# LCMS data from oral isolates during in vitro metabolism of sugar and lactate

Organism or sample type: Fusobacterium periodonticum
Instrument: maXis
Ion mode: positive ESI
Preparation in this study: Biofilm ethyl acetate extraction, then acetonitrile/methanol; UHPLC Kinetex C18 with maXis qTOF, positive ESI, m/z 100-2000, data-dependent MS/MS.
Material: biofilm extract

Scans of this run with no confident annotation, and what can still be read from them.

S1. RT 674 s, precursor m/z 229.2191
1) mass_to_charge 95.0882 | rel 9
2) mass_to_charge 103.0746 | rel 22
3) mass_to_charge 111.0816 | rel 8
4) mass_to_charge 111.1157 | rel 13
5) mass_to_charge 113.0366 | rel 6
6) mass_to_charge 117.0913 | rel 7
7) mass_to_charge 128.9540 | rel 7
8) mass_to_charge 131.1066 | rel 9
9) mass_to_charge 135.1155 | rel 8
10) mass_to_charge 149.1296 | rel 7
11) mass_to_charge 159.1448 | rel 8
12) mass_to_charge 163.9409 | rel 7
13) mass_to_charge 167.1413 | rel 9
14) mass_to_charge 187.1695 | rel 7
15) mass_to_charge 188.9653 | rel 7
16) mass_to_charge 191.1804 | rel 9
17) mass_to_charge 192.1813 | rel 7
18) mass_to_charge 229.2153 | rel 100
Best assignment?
Tentative composition C14H29O2+.

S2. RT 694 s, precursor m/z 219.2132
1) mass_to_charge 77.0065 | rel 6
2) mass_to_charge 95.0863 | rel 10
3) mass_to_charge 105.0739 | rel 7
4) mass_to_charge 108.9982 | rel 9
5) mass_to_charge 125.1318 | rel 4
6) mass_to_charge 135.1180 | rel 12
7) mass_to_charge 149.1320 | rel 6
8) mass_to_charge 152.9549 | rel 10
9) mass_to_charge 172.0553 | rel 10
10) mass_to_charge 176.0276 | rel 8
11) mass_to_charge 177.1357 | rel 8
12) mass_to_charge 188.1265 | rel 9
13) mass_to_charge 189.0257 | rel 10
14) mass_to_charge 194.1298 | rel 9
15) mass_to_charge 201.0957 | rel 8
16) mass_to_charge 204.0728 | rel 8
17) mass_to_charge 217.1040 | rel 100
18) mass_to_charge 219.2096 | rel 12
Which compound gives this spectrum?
Fragments with one fitting formula: 135.1180 C10H15+, 95.0863 C7H11+. No confident formula. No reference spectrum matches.

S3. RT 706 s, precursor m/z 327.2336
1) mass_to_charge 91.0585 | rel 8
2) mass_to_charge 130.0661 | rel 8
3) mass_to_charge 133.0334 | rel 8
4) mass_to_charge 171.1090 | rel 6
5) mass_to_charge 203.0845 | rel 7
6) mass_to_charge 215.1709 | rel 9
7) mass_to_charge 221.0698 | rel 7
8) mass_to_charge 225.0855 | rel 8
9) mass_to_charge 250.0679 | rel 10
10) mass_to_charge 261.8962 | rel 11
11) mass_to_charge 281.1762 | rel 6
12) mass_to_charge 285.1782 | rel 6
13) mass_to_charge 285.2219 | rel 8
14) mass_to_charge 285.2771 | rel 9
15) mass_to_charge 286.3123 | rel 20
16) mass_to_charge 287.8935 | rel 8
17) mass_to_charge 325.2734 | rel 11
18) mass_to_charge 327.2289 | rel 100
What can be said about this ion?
Ion formula C20H32NaO2+; adduct and structure open. Another ion of the same compound would help confirm this.

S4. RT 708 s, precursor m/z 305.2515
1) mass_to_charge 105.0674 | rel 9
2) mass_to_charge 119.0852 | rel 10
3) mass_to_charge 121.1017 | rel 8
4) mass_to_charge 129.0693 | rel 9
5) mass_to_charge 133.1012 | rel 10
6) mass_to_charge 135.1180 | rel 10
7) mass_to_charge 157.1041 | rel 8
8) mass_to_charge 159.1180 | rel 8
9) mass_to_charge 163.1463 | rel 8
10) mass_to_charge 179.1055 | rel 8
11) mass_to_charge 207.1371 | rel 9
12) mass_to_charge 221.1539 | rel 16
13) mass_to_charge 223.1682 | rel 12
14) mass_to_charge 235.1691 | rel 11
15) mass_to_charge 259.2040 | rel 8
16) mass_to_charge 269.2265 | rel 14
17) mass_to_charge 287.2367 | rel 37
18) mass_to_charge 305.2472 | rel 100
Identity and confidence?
A weak lead: FA 20:4, C20H32O2, [M+H]+. Confidence 0.56.
Assigned peaks: m/z 119.0852 C9H11+; m/z 121.1017 C9H13+; m/z 129.0693 C10H9+; m/z 133.1012 C10H13+; m/z 135.1180 C10H15+; m/z 159.1180 C12H15+; m/z 163.1463 C12H19+; m/z 179.1055 C11H15O2+; m/z 207.1371 C13H19O2+ (loss of C7H14); m/z 221.1539 C14H21O2+ (loss of C6H12); m/z 223.1682 C14H23O2+ (loss of C6H10); m/z 235.1691 C15H23O2+ (loss of C5H10); m/z 259.2040 C18H27O+ (loss of C2H6O); m/z 269.2265 C20H29+ (loss of 2 H2O); m/z 287.2367 C20H31O+ (loss of H2O); m/z 305.2472 C20H33O2+ (precursor)

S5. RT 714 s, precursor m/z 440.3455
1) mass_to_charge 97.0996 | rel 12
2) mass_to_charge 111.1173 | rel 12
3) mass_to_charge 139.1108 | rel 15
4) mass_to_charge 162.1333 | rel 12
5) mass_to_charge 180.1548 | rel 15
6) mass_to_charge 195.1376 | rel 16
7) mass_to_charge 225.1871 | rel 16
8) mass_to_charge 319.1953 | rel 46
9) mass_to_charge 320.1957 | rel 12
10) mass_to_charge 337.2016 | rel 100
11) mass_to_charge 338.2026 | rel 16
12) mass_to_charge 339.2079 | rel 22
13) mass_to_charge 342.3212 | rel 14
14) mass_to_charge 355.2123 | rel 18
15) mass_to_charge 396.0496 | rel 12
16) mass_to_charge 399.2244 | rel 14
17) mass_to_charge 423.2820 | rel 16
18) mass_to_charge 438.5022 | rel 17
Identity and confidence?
Fragments with one fitting formula: 111.1173 C8H15+, 97.0996 C7H13+. No confident formula. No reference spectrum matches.

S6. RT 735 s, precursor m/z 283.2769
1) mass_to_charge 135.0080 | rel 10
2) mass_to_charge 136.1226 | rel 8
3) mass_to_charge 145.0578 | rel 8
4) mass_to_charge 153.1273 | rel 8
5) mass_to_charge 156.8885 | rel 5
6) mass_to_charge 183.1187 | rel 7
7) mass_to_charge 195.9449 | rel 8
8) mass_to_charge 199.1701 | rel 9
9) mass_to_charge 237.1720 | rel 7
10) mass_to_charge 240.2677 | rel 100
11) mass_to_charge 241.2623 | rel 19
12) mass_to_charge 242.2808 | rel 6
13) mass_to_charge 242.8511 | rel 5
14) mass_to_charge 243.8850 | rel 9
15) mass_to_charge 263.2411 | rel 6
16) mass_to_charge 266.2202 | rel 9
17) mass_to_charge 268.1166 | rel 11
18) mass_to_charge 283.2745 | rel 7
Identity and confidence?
Precursor loses C2H2O to 241.2623, HNCO to 240.2677. Candidate ion formulas, none certain: C17H35N2O+ 0.19. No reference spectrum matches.

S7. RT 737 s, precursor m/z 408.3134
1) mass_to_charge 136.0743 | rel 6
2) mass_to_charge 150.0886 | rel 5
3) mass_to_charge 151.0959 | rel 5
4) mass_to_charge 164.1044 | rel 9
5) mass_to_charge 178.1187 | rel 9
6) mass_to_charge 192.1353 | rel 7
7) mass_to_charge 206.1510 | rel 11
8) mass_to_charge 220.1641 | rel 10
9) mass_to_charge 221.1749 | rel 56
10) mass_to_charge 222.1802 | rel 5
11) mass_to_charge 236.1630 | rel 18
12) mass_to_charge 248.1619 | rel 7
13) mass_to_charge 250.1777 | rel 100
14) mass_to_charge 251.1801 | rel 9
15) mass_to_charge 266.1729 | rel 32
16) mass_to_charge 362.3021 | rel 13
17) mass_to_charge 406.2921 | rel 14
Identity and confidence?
Candidate ion formulas, none certain: C24H42NO4+ 0.71. Assuming C24H42NO4+: fragments: 362.3021 C23H40NO2+, 266.1729 C15H24NO3+, 250.1777 C15H24NO2+, 248.1619 C15H22NO2+, 236.1630 C14H22NO2+, 221.1749 C11H25O4+, 151.0959 C6H15O4+, 136.0743 C8H10NO+. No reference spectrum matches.

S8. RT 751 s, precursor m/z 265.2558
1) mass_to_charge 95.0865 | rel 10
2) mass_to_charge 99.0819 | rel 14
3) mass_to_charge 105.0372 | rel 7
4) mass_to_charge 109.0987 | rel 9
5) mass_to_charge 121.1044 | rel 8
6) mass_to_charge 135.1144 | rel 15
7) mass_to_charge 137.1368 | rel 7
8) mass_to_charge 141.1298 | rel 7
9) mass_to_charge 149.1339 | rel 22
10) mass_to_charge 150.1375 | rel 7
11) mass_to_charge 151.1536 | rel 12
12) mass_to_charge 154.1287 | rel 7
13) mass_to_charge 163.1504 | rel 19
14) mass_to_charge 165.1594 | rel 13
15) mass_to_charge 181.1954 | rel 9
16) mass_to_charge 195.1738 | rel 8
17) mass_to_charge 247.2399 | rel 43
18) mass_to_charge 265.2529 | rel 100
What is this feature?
Tentative composition C18H33O+.

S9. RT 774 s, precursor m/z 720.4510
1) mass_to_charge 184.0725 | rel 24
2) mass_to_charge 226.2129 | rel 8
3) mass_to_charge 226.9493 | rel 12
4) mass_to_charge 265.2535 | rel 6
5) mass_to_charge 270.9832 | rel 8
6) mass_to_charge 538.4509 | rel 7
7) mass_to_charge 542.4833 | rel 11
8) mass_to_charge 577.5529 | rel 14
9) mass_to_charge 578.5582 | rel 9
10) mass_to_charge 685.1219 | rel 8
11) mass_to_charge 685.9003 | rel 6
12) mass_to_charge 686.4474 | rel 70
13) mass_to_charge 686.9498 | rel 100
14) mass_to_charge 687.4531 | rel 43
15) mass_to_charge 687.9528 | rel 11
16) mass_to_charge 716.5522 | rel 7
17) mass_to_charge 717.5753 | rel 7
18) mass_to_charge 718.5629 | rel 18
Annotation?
Tentative composition C36H67NO11P+. A better scan would help confirm this.

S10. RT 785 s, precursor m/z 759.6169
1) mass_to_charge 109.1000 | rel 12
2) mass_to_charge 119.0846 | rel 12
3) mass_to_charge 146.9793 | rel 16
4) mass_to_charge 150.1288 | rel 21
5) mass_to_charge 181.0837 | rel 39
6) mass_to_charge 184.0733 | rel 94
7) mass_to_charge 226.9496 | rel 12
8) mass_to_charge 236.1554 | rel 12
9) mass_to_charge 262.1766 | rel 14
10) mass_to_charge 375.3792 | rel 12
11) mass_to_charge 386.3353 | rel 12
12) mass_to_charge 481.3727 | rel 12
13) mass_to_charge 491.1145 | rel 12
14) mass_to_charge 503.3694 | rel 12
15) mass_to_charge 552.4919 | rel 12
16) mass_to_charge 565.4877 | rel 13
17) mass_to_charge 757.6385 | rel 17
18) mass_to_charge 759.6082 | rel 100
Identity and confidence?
Fragments with one fitting formula: 150.1288 C10H16N+. No confident formula. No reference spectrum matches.

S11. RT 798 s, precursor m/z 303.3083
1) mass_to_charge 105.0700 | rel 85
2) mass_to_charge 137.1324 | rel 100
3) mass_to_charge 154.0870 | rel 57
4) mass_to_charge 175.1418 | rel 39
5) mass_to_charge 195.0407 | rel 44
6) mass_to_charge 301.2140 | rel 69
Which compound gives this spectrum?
Tentative composition C22H39+. Possibly formed in the source.

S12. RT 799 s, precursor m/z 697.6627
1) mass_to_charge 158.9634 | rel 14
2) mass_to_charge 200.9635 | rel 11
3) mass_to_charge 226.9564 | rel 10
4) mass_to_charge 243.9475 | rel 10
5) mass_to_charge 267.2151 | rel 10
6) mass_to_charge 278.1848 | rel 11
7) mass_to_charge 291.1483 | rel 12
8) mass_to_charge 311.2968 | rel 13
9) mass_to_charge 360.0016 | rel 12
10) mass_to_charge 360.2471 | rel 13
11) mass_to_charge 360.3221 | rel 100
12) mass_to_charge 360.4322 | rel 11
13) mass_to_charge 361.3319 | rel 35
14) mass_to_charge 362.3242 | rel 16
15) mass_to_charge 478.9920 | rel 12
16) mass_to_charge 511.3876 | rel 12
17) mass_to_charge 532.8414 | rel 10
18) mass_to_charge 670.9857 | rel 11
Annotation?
Tentative composition C44H86N2NaO2+. Another ion of the same compound would help confirm this. Confidence 0.89.
Assigned peaks: m/z 311.2968 C20H39O2+

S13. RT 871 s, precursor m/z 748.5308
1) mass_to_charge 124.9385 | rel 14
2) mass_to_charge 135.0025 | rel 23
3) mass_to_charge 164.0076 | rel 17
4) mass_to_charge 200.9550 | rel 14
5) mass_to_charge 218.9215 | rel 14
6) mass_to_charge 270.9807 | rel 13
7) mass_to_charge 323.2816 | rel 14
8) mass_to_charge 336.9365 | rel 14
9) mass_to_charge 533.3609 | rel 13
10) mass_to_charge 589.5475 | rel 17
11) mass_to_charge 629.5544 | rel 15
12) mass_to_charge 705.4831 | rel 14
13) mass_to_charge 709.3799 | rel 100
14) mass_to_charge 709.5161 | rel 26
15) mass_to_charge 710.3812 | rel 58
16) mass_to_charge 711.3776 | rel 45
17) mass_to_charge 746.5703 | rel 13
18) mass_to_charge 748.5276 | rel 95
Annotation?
No confident formula. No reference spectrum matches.
